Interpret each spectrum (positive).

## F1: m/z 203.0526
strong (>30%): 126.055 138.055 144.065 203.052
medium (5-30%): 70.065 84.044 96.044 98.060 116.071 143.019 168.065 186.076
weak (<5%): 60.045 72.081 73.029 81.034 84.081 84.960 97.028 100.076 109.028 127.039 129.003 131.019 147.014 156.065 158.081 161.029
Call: Tentative composition C6H12NaO6+. This scan alone may not settle the call. Some main peaks are unassigned, so the spectrum may be mixed. Elutes at 17 s.

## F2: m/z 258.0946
strong (>30%): 258.094 [C9H17NNaO6+ (precursor)]
medium (5-30%): 70.065 [C4H8N+] 73.029 [C3H5O2+] 84.081 [C5H10N+] 112.050
weak (<5%): 57.034 [C3H5O+] 69.034 [C4H5O+] 72.081 [C4H10N+] 84.044 [C4H6NO+] 85.028 [C4H5O2+] 97.028 [C5H5O2+] 102.055 [C4H8NO2+] 116.071 [C5H10NO2+] 126.066 132.034 137.046 138.034 143.019 147.040 155.018 159.040 161.029 168.045 173.029 177.051 187.108 203.040 217.069 [C7H14NaO6+ loss of C2H3N]
Call: Tentative composition C9H17NNaO6+. This ion alone may not settle the call. Elutes at 19 s.

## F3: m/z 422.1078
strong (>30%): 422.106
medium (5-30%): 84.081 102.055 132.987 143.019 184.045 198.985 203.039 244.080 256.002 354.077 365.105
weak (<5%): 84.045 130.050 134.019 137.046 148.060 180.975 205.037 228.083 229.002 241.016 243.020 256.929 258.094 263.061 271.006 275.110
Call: By mass alone: 130.050 C5H8NO3+, 102.055 C4H8NO2+, 84.081 C5H10N+, 84.045 C4H6NO+. Possible markers: 84.081 (lysine or pipecolate immonium), 84.045 (glutamate or glutamine fragment). Elutes at 17 s.

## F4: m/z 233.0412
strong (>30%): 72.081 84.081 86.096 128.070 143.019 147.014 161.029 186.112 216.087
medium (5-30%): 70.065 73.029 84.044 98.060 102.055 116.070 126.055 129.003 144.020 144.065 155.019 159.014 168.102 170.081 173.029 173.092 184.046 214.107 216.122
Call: By mass alone: 102.055 C4H8NO2+, 73.029 C3H5O2+. Elutes at 18 s.

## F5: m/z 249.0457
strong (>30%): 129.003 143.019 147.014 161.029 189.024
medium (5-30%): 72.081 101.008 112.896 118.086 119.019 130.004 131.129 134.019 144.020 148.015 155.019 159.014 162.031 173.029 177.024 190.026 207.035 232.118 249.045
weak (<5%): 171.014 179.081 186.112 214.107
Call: Formula candidates: C12H7F2N2O2+ (score 0.59, explains 72%). Top candidate: [M+H]+ of C12H6F2N2O2. Mass differences fit C2H4O2 to 189.024. Elutes at 15 s.

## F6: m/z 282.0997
strong (>30%): 126.055 [C6H8NO2+] 133.032 [C5H9O2S+] 138.055 [C7H8NO2+] 144.065 [C6H10NO3+] 186.076 [C8H12NO4+ loss of C2H8O2S] 200.074 [C9H14NO2S+ loss of CH6O4] 204.087 [C8H14NO5+ loss of C2H6OS] 246.079 [C10H16NO4S+ loss of 2 H2O] 264.090 [C10H18NO5S+ loss of H2O]
medium (5-30%): 60.045 [C2H6NO+] 61.011 [C2H5S+] 81.034 [C5H5O+] 84.044 [C4H6NO+] 88.039 [C3H6NO2+] 104.053 [C4H10NS+] 108.044 [C6H6NO+] 131.058 134.060 [C8H8NO+] 150.058 [C5H12NO2S+] 154.050 [C7H8NO3+] 168.065 [C8H10NO3+] 170.081 [C8H12NO3+] 182.063 [C9H12NOS+] 190.071 [C7H12NO5+ loss of C3H8OS] 205.090 218.085 [C9H16NO3S+ loss of CH2O2 + H2O] 236.114 [C9H18NO6+ loss of CH2S] 247.082
Call: Ion C10H20NO6S+, likely [M+H]+ of C10H19NO6S; structure open. This scan alone may not settle the call. Elutes at 21 s.

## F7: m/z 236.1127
strong (>30%): 126.055 [C6H8NO2+] 138.055 [C7H8NO2+ loss of C2H10O4] 144.065 [C6H10NO3+ loss of C3H8O3]
medium (5-30%): 60.045 [C2H6NO+] 84.044 [C4H6NO+] 96.044 [C5H6NO+] 98.060 [C5H8NO+] 127.058 139.058 168.065 [C8H10NO3+ loss of CH8O3] 186.076 [C8H12NO4+ loss of CH6O2] 204.086 [C8H14NO5+ loss of CH4O]
weak (<5%): 97.028 [C5H5O2+] 108.044 109.028 127.039 [C6H7O3+] 145.069 169.069 187.079 205.090
Call: Likely Methyl 2-acetamido-2-deoxy-glucopyranoside, COC1OC(CO)C(O)C(O)C1NC(C)=O or a close isomer (C9H17NO6, [M+H]+). Elutes at 20 s.
Structure candidates for C9H17NO6 [M+H]+, most likely first: Methyl 2-acetamido-2-deoxy-glucopyranoside, COC1OC(CO)C(O)C(O)C1NC(C)=O, p=0.29; COC1OC(CO)C(O)C(NC(C)=O)C1O, p=0.04; COC1OC(C(O)CO)C(O)C1NC(C)=O, p=0.03; other, p=0.64

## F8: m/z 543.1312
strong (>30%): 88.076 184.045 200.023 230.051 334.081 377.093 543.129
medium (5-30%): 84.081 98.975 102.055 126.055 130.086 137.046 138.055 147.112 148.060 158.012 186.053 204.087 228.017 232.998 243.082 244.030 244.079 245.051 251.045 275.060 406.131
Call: Formula candidates: C17H28N4O14P+ (score 0.08, explains 100%). By mass alone: 147.112 C6H15N2O2+, 102.055 C4H8NO2+, 88.076 C4H10NO+, 84.081 C5H10N+. Possible markers: 84.081 (lysine or pipecolate immonium). Elutes at 17 s.

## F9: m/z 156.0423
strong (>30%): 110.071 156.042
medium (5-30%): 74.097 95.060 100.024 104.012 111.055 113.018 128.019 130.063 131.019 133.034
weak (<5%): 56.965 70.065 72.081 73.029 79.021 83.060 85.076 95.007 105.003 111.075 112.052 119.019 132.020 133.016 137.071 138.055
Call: By mass alone: 73.029 C3H5O2+, 72.081 C4H10N+. Elutes at 16 s.

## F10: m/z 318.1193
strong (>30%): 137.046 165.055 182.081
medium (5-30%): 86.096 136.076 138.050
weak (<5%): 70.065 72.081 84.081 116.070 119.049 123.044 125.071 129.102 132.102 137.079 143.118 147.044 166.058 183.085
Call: By mass alone: 86.096 C5H12N+. Elutes at 22 s.

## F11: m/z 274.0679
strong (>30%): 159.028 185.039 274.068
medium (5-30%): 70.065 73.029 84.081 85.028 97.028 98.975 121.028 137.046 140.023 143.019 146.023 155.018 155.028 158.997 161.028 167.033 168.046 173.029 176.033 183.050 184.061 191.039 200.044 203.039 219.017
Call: Formula candidates: C12H11F3NO3+ (score 0.24, explains 89%). By mass alone: 85.028 C4H5O2+, 84.081 C5H10N+, 73.029 C3H5O2+, 70.065 C4H8N+. Elutes at 18 s.

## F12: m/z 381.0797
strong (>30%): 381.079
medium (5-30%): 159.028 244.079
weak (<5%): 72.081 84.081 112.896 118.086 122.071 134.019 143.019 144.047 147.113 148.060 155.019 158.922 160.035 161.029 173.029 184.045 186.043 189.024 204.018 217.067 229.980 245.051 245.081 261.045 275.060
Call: Formula candidates: C11H18N4O9P+ (score 0.16, explains 93%). By mass alone: 118.086 C5H12NO2+. Elutes at 16 s.

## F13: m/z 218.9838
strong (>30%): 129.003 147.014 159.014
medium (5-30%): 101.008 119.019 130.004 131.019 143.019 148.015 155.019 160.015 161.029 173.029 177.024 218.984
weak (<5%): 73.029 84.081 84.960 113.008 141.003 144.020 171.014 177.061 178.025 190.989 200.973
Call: Tentative composition C7H4N2NaO3S+. This spectrum alone may not be enough to confirm it. Some main peaks are unassigned, so the spectrum may be mixed. Elutes at 15 s.

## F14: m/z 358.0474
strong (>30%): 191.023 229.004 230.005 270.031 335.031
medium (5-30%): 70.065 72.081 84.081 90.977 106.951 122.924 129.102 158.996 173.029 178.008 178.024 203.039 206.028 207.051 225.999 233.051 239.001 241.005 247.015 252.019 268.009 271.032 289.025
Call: Mass differences fit C5H7NO3 to 229.004. By mass alone: 84.081 C5H10N+, 72.081 C4H10N+, 70.065 C4H8N+. Possible markers: 84.081 (lysine or pipecolate immonium), 70.065 (proline immonium). Elutes at 16 s.

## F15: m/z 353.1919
strong (>30%): 101.060 [C5H9O2+] 118.086 [C5H12NO2+] 204.087
medium (5-30%): 60.045 [C2H6NO+] 86.096 [C5H12N+] 100.076 [C5H10NO+] 116.071 [C5H10NO2+] 119.090 126.055 [C6H8NO2+] 138.055 [C7H8NO2+] 144.065 [C6H10NO3+] 168.065 [C8H10NO3+] 186.076 [C8H12NO4+] 205.090 236.113 [C9H18NO6+]
weak (<5%): 55.055 56.050 70.065 72.081 84.045 [C4H6NO+] 96.044 97.029 98.060 117.074 130.086 132.102 159.028 187.079
Call: Tentative composition C12H30N2NaO8+. This ion alone may not settle the call. Elutes at 21 s.

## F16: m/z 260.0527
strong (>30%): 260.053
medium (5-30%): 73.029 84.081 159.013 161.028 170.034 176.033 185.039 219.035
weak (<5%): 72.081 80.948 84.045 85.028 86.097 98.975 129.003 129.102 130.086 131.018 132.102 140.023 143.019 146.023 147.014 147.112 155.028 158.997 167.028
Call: By mass alone: 85.028 C4H5O2+, 84.045 C4H6NO+, 73.029 C3H5O2+, 72.081 C4H10N+. Elutes at 17 s.

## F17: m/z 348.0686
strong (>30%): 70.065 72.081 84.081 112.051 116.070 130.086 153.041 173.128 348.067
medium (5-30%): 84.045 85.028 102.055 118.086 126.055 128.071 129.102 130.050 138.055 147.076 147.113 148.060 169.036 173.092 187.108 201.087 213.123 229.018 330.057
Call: Formula candidates: C12H18N3O5S2+ (score 0.17, explains 100%). Mass differences fit H2O to 330.057. By mass alone: 130.050 C5H8NO3+, 118.086 C5H12NO2+, 116.070 C5H10NO2+, 102.055 C4H8NO2+, 85.028 C4H5O2+, 84.081 C5H10N+, 84.045 C4H6NO+, 72.081 C4H10N+, 70.065 C4H8N+. Possible markers: 84.081 (lysine or pipecolate immonium), 84.045 (glutamate or glutamine fragment), 70.065 (proline immonium). Elutes at 20 s.

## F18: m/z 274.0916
strong (>30%): 121.028 [C7H5O2+] 137.046 167.034 [C8H7O4+] 185.039
medium (5-30%): 60.045 [C2H6NO+] 70.065 [C4H8N+] 73.029 [C3H5O2+] 84.081 [C5H10N+] 85.028 [C4H5O2+] 97.028 [C5H5O2+] 113.000 139.050 146.023 150.055 [C8H8NO2+] 151.039 [C8H7O3+] 155.029 158.997 159.028 [C6H7O5+] 161.029 166.050 [C8H8NO3+] 176.034 [C9H6NO3+ loss of C2H10O4] 179.034 [C9H7O4+ loss of C2H9NO3] 191.039 196.060 [C9H10NO4+ loss of C2H6O3] 197.044 [C9H9O5+ loss of C2H7NO2] 200.044 214.070 [C9H12NO5+ loss of C2H4O2] 228.099
Call: The ion is C11H16NO7+. Elutes at 19 s.
Structure candidates, most likely first: N-acetylneuraminate, CC(=O)NC1C(O)CC(O)(C(=O)O)OC1C(O)C(O)CO as [M+H-2H2O]+, p=0.30; 5-N-Acetyl-2-deoxy-2,3-didehydro-neuraminic acid, CC(=O)NC1C(O)C=C(C(=O)O)OC1C(O)C(O)CO as [M+H-H2O]+, p=0.24; CC(=O)NC1C2CC(O)(OC1C(O)C(O)CO)C(=O)O2 as [M+H-H2O]+, p=0.05; CC1=NC2C(C=C(C(=O)O)OC2C(O)C(O)CO)O1 as [M+H]+, p=0.04; other, p=0.37

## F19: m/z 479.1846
strong (>30%): 244.079 258.094
medium (5-30%): 137.046 245.082 259.098
weak (<5%): 138.055 184.045 226.069 [C10H12NO5+] 230.051 [C5H12NO9+] 271.077
Call: [M+H-H2O]+ of C19H32N2O13; a weak lead is (NAG)(NAM)-None, CC(=O)NC1C(OC2C(CO)OC(O)C(NC(C)=O)C2OC(C)C(=O)O)OC(CO)C(O)C1O or something close to it. This scan alone may not settle the call. Elutes at 18 s.
Structure candidates, most likely first: (NAG)(NAM)-None, CC(=O)NC1C(OC2C(CO)OC(O)C(NC(C)=O)C2OC(C)C(=O)O)OC(CO)C(O)C1O as [M+H-H2O]+, p=0.35; (NAG)(anNAM)-None, CC(=O)NC1C(OC2C3COC(O3)C(NC(C)=O)C2OC(C)C(=O)O)OC(CO)C(O)C1O as [M+H]+, p=0.05; beta-MurNAc-(1->4)-GlcpNAc, CC(=O)NC1C(O)OC(CO)C(OC2OC(CO)C(O)C(OC(C)C(=O)O)C2NC(C)=O)C1O as [M+H-H2O]+, p=0.05; other, p=0.55

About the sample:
Organism or sample type: Mus musculus
Mass spectrometer: Q Exactive
Method: C18 UHPLC, Q Exactive, positive mode
Strain: C57BL/6N
Material: feces
Title: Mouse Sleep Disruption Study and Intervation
Keywords: Sleep Disruption
Repository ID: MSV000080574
